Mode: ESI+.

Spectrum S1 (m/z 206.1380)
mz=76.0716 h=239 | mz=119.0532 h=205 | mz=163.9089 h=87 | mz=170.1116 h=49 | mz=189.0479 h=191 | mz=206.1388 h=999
The ion is C9H20NO4+. This scan alone may not settle the call. Elutes at 7.4 min.

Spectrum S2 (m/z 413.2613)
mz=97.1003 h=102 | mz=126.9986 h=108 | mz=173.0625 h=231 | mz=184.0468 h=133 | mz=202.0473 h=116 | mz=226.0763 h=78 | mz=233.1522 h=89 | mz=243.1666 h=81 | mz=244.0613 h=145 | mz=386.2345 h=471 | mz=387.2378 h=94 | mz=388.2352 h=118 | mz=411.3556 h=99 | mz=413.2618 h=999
Small ions: 97.1003 C7H13+. No formula scored well. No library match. Elutes at 6.9 min.

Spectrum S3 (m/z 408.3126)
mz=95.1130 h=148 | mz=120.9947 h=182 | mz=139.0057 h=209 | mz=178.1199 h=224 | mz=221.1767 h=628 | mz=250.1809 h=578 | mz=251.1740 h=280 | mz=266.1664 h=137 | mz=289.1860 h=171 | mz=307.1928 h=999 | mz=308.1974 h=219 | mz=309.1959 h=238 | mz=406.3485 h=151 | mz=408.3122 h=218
Ion formula probably C24H42NO4+. This scan alone may not settle the call. Elutes at 7.5 min.

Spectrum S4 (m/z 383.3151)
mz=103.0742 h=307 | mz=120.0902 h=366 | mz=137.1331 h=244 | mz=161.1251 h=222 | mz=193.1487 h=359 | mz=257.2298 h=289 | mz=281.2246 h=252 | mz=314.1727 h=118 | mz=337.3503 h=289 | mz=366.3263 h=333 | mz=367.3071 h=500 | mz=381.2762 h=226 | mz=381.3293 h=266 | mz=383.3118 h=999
Small ions: 137.1331 C10H17+. No formula scored well. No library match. Elutes at 7.9 min.

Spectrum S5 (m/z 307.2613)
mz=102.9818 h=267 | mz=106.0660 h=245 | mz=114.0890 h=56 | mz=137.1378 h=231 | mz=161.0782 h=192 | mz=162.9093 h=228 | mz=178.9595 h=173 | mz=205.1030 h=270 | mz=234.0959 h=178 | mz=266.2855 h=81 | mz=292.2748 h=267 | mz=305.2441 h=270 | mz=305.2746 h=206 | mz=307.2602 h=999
The ion is C18H36NaO2+. This ion alone may not settle the call. Much of the strong signal is not assigned to this ion. Elutes at 8.1 min.

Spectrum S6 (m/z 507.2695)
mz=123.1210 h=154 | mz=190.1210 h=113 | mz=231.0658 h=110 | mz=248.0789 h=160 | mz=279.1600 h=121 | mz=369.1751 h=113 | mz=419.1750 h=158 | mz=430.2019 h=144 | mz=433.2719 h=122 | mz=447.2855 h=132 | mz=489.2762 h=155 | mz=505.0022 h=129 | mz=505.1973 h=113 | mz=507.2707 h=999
Ion formula probably C29H40NaO6+. This ion alone may not settle the call. Elutes at 6.8 min.

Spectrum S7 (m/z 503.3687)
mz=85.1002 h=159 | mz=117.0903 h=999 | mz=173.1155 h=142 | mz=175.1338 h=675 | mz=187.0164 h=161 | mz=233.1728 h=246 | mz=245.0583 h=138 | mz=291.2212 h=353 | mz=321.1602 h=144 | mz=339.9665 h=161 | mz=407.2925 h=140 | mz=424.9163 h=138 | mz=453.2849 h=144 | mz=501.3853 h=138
Small ions: 85.1002 C6H13+. No formula scored well. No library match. Elutes at 6.7 min.

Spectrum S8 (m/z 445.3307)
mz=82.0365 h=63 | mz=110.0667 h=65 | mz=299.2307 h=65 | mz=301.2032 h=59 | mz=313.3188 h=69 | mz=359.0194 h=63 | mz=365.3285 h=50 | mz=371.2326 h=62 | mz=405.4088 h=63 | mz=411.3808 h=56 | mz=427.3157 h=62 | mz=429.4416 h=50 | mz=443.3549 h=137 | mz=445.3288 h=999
Ion formula probably C26H46NaO4+. This ion alone may not settle the call. Elutes at 8.4 min.

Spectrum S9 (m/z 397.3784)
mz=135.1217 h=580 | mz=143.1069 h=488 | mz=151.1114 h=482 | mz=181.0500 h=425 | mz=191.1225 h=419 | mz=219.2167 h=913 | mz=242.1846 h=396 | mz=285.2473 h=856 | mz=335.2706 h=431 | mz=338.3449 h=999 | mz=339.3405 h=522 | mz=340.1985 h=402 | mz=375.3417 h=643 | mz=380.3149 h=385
Ion formula probably C24H49N2O2+. This scan alone may not settle the call. Much of the strong signal is not assigned to this ion. Elutes at 8.4 min.

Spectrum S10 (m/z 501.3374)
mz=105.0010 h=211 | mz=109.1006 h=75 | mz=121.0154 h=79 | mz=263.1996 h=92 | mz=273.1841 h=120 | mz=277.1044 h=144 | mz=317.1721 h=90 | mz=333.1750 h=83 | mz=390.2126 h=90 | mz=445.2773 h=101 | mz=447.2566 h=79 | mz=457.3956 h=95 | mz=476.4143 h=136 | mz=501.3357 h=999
Small ions: 109.1006 C8H13+. No formula scored well. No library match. Elutes at 8.6 min.

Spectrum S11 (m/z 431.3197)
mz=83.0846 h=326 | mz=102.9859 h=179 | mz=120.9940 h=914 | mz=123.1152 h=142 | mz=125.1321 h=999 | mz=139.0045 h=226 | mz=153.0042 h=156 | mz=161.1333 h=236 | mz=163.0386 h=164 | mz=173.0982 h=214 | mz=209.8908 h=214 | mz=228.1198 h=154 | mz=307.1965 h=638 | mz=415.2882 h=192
Small ions: 161.1333 C12H17+, 125.1321 C9H17+, 83.0846 C6H11+. No formula scored well. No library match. Elutes at 7.9 min.

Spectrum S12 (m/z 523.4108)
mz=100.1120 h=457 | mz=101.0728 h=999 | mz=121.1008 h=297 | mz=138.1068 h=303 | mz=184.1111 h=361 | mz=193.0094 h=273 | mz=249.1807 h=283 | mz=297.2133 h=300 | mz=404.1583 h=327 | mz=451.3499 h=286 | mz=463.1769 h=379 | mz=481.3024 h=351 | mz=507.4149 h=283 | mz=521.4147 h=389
Ion formula probably C30H55N2O5+. This ion alone may not settle the call. Much of the strong signal is not assigned to this ion. Elutes at 8.4 min.

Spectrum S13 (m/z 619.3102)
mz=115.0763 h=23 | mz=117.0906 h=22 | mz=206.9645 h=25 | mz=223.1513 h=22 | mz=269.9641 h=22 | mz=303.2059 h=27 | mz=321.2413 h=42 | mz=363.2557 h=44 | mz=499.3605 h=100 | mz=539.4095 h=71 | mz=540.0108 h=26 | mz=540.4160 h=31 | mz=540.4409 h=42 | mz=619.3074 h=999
Small ions: 115.0763 C6H11O2+. No formula scored well. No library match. Elutes at 6.7 min.

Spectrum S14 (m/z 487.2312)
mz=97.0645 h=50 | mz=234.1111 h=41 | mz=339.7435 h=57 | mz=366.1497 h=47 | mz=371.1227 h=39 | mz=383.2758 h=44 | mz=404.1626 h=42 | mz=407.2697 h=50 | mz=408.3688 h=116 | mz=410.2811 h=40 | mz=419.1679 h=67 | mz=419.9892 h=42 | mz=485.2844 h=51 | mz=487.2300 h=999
Losses from the precursor: C5H8 to 419.1679. No formula scored well. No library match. Elutes at 6.5 min.

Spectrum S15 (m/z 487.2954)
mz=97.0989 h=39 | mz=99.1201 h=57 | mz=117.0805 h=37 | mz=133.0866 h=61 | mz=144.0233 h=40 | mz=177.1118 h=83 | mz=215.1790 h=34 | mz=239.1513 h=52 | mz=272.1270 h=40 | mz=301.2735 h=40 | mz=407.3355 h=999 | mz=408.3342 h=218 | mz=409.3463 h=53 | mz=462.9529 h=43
Losses from the precursor: SO3 to 407.3355. Small ions: 133.0866 C6H13O3+. Ranked ion formulas (unconfirmed): C22H49O7P2+ 0.13. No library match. Elutes at 6.6 min.

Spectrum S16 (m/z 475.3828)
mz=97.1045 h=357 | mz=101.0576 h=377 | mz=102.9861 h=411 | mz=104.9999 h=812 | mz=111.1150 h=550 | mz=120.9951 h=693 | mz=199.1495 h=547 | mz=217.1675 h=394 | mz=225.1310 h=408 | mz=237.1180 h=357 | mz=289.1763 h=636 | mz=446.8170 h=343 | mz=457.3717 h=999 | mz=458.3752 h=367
Losses from the precursor: H2O to 457.3717. No formula scored well. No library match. Elutes at 8.2 min.

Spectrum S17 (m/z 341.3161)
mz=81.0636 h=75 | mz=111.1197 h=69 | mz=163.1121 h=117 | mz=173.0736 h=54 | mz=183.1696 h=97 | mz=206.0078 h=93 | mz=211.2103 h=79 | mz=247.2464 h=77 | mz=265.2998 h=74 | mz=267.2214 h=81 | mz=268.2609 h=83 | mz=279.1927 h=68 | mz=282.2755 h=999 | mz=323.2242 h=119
Ion formula probably C20H41N2O2+. This scan alone may not settle the call. Much of the strong signal is not assigned to this ion. Elutes at 7.3 min.

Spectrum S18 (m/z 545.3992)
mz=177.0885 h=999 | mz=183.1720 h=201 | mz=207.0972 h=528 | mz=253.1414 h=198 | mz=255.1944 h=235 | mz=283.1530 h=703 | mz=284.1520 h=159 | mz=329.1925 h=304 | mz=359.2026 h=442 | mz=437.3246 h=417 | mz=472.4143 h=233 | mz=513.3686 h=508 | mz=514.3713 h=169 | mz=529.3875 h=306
No formula scored well. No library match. Elutes at 7.9 min.

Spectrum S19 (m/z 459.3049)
mz=235.0513 h=443 | mz=236.0563 h=87 | mz=291.1136 h=509 ion=C18H15N2O2+ | mz=292.1131 h=73 | mz=347.1772 h=999 ion=C22H23N2O2+ | mz=348.1807 h=259 | mz=349.1812 h=53 | mz=388.2030 h=47 | mz=403.2372 h=708 ion=C26H31N2O2+ loss of C4H8 | mz=404.2441 h=227 ion=C26H32N2O2+• | mz=405.2463 h=32 | mz=457.3669 h=33 | mz=459.3001 h=727 ion=C30H39N2O2+ precursor
Ion formula probably C30H39N2O2+. May be an in-source fragment. Elutes at 8.3 min.

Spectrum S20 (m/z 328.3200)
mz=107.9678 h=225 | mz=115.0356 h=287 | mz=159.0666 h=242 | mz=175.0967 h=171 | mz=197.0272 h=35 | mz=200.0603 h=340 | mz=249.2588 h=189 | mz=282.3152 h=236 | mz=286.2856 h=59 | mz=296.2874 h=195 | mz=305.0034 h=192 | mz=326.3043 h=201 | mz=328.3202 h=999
The ion is C20H42NO2+. This scan alone may not settle the call. Elutes at 7.4 min.

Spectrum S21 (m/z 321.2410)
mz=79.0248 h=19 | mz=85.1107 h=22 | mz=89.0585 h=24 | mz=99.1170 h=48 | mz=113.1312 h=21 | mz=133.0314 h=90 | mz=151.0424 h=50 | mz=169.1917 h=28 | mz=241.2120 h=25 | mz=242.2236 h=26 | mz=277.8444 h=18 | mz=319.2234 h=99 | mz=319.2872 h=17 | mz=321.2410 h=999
Ion formula probably C18H34NaO3+. This ion alone may not settle the call. Elutes at 6.6 min.

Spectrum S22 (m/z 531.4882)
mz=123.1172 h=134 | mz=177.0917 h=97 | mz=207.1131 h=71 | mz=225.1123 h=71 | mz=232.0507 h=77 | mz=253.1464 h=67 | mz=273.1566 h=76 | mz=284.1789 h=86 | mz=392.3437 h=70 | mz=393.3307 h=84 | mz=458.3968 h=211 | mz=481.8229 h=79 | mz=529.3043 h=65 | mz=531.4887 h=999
Small ions: 123.1172 C9H15+. Ranked ion formulas (unconfirmed): C34H63N2O2+ 0.47. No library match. Elutes at 7.4 min.

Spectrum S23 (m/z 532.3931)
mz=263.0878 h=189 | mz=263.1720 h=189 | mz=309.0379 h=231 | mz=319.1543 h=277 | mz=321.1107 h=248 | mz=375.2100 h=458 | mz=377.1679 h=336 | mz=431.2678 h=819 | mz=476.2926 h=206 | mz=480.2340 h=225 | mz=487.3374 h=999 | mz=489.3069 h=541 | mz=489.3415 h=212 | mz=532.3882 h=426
The ion is C32H55NO3P+. This scan alone may not settle the call. Elutes at 8.4 min.

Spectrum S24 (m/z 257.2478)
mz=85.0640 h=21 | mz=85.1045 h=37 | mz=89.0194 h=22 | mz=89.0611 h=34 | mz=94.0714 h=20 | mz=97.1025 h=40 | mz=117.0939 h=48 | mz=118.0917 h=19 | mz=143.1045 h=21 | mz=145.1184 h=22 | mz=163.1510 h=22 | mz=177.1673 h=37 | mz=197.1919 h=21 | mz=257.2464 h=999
The ion is C16H33O2+. May be an in-source fragment. Elutes at 7.5 min.

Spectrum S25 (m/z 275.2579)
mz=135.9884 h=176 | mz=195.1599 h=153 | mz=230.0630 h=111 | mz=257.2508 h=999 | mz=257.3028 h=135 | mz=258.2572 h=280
Ion formula probably C16H35O3+. This scan alone may not settle the call. Elutes at 7.5 min.

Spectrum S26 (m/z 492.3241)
mz=139.0195 h=92 | mz=165.1636 h=130 ion=C12H21+ | mz=184.0695 h=81 | mz=251.0456 h=616 ion=C12H12O4P+ | mz=252.0278 h=78 | mz=256.0528 h=103 | mz=295.0819 h=87 | mz=307.1076 h=293 ion=C16H20O4P+ | mz=308.1176 h=176 ion=C16H21O4P+• | mz=363.1685 h=514 | mz=364.1694 h=117 | mz=419.2344 h=541 ion=C24H36O4P+ loss of C4H11N | mz=475.2968 h=999 ion=C28H44O4P+ loss of NH3 | mz=476.2987 h=449
Tentatively bis(2,4-ditert-butylphenyl) hydrogen phosphate, CC(C)(C)c1ccc(OP(=O)(O)Oc2ccc(C(C)(C)C)cc2C(C)(C)C)c(C(C)(C)C)c1 (C28H43O4P, [M+NH4]+). Likely class: Organic phosphoric acids and derivatives. Elutes at 7.6 min.
Ranked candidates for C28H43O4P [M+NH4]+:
- 67% bis(2,4-ditert-butylphenyl) hydrogen phosphate, CC(C)(C)c1ccc(OP(=O)(O)Oc2ccc(C(C)(C)C)cc2C(C)(C)C)c(C(C)(C)C)c1
- 33% none of these

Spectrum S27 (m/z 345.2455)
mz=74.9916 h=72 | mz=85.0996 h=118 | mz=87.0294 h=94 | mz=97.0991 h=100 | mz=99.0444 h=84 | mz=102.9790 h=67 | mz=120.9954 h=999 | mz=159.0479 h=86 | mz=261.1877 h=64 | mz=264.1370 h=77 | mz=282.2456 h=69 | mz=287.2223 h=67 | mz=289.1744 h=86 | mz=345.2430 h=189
Small ions: 99.0444 C5H7O2+. Ranked ion formulas (unconfirmed): C19H37O3S+ 0.18. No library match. Elutes at 7.0 min.

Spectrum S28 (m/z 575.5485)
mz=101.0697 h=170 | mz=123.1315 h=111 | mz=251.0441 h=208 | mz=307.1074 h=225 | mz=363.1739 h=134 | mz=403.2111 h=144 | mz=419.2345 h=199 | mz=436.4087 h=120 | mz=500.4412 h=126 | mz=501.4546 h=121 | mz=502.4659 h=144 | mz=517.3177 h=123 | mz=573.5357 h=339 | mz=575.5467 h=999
Small ions: 101.0697 C4H9N2O+. No formula scored well. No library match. Elutes at 8.6 min.

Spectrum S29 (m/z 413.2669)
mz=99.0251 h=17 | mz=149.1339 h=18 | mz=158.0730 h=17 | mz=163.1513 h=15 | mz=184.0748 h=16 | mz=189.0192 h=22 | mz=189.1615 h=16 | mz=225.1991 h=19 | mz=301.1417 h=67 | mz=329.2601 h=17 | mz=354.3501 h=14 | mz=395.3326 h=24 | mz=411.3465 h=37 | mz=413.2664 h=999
Ion formula probably C24H38NaO4+. Elutes at 8.2 min.

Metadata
Organism or sample type: Homo sapiens
Instrument: maXis
Preparation in this study: Saliva extracted with methanol-water (4:1); reverse-phase C18 LC-MS/MS, positive electrospray ionisation, maXis QTOF; features processed with MZmine2 and GNPS.
Material: saliva
Clinical group: severe dental caries
Method: C18 reverse phase, ESI positive, maXis
Dentition stage: Mixed
Extract: methanol-water (4:1)
Project: Children Saliva
